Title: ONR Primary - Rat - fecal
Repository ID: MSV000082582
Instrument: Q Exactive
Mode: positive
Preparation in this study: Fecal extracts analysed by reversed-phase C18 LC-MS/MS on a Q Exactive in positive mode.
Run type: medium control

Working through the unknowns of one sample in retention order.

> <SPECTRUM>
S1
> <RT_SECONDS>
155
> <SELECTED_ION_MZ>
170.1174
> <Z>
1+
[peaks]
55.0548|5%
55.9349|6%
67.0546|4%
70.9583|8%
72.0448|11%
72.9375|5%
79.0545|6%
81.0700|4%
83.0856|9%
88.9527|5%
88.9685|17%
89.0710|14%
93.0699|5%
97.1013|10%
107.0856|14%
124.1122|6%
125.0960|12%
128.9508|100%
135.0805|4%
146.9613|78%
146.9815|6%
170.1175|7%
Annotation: Composition C9H16NO2+; not identified further. Much of the strong signal is not assigned to this ion.

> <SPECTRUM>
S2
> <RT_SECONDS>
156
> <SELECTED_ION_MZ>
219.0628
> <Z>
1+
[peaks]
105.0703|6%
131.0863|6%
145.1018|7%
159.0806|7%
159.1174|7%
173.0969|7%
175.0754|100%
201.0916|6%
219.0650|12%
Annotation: Tentative composition C10H12NaO4+. This ion alone may not settle the call.

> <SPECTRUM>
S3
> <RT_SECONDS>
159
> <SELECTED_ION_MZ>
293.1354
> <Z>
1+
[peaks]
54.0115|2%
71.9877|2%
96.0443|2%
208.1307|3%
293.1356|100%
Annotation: Tentative composition C14H22NaO5+. This ion alone may not settle the call.

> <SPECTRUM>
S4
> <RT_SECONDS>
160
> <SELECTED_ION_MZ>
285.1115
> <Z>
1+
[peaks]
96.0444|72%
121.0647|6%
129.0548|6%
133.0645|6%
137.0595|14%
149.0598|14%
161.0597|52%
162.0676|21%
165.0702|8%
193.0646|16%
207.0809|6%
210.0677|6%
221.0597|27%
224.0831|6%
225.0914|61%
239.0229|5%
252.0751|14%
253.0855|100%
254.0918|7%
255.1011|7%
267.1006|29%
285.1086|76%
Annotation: Mass differences fit H2O to 267.1006, CH4O to 253.0855, C2H4O2 to 225.0914. Low-mass fragments fit 165.0702 C13H9+, 129.0548 C6H9O3+, 121.0647 C8H9O+, 96.0444 C5H6NO+.

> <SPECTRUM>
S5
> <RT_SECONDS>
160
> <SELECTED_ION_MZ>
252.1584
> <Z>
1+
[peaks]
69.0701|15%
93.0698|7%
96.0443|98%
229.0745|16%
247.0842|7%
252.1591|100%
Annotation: C14H22NO3+; most likely C14H21NO3 as [M+H]+. No structure assigned.
Fragment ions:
m/z 252.1591 C14H22NO3+ precursor
m/z 96.0443 C5H6NO+
m/z 93.0698 C7H9+
m/z 69.0701 C5H9+

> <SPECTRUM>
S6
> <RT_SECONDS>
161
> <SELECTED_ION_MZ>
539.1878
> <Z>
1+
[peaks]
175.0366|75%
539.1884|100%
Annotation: Tentative composition C27H32NaO10+.
Fragment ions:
m/z 539.1884 C27H32NaO10+ precursor
m/z 175.0366 C8H8NaO3+
Ranked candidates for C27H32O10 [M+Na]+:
COc1cc(C(O)C(CO)Oc2ccc(C(O)C(CO)c3ccc(O)c(OC)c3)cc2OC)ccc1O (29%)
none of these (71%)

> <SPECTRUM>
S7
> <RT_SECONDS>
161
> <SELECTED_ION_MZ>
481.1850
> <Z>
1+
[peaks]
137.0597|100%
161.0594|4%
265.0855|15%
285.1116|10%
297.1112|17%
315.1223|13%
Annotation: Tentative composition C27H29O8+.
Fragment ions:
m/z 315.1223 C18H19O5+
m/z 297.1112 C18H17O4+
m/z 285.1116 C17H17O4+
m/z 265.0855 C17H13O3+
m/z 161.0594 C10H9O2+
m/z 137.0597 C8H9O2+

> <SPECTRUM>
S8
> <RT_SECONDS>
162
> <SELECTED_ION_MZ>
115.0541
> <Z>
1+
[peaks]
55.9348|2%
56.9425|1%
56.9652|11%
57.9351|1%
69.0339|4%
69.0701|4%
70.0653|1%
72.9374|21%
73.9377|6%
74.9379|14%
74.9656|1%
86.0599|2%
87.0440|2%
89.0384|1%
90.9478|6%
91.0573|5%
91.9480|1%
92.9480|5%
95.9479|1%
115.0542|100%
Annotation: Composition C9H7+; not identified further. This ion alone may not settle the call.
